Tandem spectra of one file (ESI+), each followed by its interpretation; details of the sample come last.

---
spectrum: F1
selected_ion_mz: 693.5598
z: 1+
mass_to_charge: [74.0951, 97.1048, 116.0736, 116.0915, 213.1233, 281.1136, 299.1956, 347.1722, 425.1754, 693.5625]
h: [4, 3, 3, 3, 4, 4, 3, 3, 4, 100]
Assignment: Small ions: 74.0951 C4H12N+. tR 175 s.

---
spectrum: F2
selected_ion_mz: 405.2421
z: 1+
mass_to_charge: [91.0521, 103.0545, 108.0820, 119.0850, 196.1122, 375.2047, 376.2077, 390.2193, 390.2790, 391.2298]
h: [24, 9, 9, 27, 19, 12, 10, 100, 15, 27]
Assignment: Small ions: 108.0820 C7H10N+, 103.0545 C8H7+. tR 177 s.

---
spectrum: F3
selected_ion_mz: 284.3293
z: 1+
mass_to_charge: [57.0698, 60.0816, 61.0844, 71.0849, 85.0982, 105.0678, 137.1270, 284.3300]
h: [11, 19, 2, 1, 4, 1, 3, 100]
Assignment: Ion formula probably C19H42N+. Estimated probability 0.80. tR 178 s.
Annotated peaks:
  284.3300: precursor
  71.0849: C5H11+
  60.0816: C3H10N+
  57.0698: C4H9+

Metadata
Sample origin: Antarctic bacteria
MS platform: Agilent QTOF
Treatment: untreated control
Medium: ISP4
Study: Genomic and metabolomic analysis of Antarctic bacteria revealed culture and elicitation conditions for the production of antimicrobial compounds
Tags: Metabolome, Antarctic, Bacteria
Accession: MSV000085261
